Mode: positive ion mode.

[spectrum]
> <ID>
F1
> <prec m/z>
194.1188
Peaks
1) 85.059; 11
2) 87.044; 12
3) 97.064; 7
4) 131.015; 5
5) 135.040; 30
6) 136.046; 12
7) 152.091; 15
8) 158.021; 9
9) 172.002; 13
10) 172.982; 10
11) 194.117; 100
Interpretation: Tentative composition C11H16NO2+. This scan alone may not settle the call. Elutes at 9.3 min.

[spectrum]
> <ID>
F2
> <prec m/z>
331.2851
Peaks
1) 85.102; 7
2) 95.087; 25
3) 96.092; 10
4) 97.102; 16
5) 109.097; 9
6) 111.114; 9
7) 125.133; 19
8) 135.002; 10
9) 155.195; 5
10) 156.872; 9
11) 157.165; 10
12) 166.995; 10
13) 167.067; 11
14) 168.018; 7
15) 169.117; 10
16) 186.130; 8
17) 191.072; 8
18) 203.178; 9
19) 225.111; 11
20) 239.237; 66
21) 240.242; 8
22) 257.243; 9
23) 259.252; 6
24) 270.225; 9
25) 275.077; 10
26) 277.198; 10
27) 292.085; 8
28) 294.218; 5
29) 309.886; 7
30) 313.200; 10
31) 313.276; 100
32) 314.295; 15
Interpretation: Ion formula C19H39O4+; adduct and structure open. Elutes at 9.2 min.

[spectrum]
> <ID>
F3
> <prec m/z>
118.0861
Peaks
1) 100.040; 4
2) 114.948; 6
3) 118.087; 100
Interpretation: Tentative composition C5H12NO2+. This scan alone may not settle the call. Elutes at 10.4 min.

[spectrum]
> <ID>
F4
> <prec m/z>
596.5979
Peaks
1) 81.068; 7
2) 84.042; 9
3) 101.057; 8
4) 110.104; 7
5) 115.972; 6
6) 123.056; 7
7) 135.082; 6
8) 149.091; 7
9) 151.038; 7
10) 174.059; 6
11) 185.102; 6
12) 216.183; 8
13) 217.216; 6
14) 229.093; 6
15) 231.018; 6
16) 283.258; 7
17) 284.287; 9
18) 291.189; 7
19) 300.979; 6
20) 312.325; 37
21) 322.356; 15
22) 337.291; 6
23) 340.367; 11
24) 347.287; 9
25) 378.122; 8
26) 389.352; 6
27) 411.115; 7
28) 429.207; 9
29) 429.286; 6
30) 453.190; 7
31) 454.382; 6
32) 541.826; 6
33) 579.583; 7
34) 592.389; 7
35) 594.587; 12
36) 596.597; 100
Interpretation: Tentative composition C38H78NO3+. Elutes at 10.6 min.

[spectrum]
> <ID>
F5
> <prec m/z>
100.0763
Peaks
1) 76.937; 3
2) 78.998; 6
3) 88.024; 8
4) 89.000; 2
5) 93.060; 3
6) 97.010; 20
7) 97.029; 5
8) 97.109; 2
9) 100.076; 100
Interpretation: Tentative composition C5H10NO+. This scan alone may not settle the call. Elutes at 9.6 min.

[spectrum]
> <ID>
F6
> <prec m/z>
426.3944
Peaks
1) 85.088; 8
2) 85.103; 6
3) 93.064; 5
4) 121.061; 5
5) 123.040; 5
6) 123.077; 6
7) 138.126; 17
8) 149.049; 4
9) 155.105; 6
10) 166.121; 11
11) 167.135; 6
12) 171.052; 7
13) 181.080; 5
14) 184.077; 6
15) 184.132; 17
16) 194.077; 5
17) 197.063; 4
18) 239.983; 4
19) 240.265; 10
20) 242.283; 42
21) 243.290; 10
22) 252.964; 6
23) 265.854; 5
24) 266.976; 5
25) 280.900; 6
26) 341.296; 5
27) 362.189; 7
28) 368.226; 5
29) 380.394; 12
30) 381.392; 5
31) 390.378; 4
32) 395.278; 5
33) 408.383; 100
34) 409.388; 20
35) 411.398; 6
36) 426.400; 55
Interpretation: Candidate ion formulas, none certain: C26H52NO3+ (33% of fragment height). The first would be C26H51NO3 as [M+H]+. Assuming C26H52NO3+: fragment formulas: 408.383 C26H50NO2+, 242.283 C16H36N+, 184.132 C10H18NO2+. Mass differences fit H2O to 408.383. Elutes at 10.4 min.

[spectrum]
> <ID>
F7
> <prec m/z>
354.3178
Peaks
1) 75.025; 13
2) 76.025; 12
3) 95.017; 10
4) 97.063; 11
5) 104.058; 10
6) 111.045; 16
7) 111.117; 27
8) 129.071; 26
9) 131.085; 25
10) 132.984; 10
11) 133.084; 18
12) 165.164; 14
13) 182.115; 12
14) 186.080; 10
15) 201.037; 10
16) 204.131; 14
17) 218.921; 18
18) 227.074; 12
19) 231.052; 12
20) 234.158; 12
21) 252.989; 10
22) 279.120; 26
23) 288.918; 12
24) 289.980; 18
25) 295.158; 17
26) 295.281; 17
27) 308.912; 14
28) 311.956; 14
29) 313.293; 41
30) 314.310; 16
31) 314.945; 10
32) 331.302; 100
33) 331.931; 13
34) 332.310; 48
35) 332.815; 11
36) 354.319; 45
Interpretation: Low-mass fragments fit 165.164 C12H21+, 131.085 C10H11+, 111.117 C8H15+. Elutes at 9.7 min.

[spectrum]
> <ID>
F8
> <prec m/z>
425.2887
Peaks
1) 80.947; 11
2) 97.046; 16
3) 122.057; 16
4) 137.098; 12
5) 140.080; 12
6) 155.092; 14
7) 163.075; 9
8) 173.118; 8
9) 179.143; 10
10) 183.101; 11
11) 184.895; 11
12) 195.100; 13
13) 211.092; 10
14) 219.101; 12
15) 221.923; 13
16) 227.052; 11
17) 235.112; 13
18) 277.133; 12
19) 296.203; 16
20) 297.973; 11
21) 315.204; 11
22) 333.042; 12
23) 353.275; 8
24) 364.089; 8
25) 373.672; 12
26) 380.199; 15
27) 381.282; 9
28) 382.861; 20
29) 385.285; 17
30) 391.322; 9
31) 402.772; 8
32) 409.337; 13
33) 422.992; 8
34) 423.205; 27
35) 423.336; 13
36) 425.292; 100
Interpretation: Low-mass fragments fit 173.118 C9H17O3+, 155.092 C6H11N4O+. Elutes at 9.6 min.

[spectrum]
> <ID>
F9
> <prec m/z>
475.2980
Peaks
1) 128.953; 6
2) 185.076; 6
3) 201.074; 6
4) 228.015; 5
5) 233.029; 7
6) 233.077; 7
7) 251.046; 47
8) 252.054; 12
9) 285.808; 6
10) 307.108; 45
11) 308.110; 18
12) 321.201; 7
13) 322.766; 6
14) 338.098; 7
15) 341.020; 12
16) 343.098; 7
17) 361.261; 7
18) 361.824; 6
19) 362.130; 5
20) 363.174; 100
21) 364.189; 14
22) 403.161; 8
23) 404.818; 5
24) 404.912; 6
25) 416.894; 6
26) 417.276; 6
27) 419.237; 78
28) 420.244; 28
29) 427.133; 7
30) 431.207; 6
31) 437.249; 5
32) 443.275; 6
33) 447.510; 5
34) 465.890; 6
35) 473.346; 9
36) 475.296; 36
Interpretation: Tentative composition C28H44O4P+. Elutes at 9.5 min.

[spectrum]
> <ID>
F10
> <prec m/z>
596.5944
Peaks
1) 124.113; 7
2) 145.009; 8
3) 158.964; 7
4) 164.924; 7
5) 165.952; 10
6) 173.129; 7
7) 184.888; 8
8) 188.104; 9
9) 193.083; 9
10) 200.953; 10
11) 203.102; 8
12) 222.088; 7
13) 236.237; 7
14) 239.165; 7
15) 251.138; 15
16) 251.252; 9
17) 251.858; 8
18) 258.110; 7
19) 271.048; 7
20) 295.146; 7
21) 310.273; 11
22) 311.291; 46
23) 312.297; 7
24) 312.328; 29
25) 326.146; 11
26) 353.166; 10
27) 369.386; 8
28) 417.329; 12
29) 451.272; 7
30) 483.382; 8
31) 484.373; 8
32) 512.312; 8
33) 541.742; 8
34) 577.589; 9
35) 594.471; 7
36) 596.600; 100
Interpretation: Tentative composition C38H78NO3+. This scan alone may not settle the call. Elutes at 10.1 min.

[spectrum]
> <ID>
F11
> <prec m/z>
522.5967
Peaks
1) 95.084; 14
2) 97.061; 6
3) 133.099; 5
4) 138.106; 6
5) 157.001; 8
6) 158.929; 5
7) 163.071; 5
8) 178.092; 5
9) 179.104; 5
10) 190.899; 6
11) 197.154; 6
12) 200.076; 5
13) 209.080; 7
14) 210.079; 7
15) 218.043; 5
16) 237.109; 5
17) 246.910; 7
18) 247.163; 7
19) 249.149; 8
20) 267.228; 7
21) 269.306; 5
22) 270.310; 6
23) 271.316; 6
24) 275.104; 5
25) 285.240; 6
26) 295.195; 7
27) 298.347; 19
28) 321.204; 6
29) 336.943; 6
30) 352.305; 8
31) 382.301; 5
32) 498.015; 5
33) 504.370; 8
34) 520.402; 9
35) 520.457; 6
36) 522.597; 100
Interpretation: Ion formula C36H76N+; adduct and structure open. Elutes at 10.6 min.

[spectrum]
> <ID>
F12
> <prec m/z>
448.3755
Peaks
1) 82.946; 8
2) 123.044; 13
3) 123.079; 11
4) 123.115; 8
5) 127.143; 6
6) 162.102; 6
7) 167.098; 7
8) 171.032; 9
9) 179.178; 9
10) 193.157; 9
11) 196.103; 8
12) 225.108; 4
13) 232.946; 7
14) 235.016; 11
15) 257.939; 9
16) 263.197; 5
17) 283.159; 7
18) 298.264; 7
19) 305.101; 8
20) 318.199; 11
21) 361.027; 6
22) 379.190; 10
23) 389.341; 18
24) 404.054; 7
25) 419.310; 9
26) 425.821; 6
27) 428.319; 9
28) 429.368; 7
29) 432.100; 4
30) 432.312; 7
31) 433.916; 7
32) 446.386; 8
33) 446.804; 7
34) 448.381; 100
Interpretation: Low-mass fragments fit 162.102 C9H12N3+, 123.044 C7H7O2+. Elutes at 10.5 min.

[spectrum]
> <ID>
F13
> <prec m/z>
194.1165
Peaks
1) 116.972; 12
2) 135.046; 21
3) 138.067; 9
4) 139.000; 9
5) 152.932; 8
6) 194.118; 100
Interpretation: Tentative composition C11H16NO2+. This scan alone may not settle the call. Elutes at 9.3 min.

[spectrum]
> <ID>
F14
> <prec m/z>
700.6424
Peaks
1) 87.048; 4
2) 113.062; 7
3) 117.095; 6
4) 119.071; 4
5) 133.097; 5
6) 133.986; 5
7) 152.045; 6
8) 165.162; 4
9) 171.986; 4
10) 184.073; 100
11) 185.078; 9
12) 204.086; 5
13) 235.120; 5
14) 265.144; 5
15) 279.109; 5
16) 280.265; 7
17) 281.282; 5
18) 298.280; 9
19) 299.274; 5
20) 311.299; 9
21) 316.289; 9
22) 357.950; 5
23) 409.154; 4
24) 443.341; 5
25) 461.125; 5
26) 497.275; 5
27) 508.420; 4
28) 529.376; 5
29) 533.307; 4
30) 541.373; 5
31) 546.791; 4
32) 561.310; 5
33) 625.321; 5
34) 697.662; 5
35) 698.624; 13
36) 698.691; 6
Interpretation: Low-mass fragments fit 152.045 C6H6N3O2+, 133.097 C5H13N2O2+. Elutes at 10.5 min.

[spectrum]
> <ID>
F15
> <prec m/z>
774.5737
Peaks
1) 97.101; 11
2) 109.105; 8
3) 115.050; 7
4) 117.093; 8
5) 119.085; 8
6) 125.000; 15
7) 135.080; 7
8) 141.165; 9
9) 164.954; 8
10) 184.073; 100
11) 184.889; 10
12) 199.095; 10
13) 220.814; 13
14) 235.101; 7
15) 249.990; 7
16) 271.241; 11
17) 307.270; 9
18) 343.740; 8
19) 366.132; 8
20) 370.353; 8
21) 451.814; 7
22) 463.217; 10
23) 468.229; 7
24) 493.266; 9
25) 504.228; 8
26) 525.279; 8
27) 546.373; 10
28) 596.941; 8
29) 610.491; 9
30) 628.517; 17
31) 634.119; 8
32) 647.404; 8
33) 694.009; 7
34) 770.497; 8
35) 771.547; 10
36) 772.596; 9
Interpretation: Mass differences fit C6H10O4 to 628.517. Low-mass fragments fit 119.085 C9H11+, 115.050 C4H7N2O2+, 97.101 C7H13+. Elutes at 10.6 min.

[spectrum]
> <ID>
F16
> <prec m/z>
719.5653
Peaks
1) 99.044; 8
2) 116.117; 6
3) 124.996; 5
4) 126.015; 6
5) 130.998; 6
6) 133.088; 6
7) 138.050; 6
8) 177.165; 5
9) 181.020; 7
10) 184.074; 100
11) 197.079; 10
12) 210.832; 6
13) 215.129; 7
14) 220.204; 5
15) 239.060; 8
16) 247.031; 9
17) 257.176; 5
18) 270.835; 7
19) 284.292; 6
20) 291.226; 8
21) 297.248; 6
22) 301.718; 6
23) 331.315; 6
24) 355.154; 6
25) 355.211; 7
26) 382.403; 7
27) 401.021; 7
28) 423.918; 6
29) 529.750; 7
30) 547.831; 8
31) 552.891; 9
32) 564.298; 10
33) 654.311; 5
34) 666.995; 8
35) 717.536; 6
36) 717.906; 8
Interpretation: Tentative composition C39H80N2O7P+. This scan alone may not settle the call. Elutes at 10.5 min.

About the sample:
Acquired on: maXis 4G
Sample: run type: blank; method: maXis 4G LC-MS
Project: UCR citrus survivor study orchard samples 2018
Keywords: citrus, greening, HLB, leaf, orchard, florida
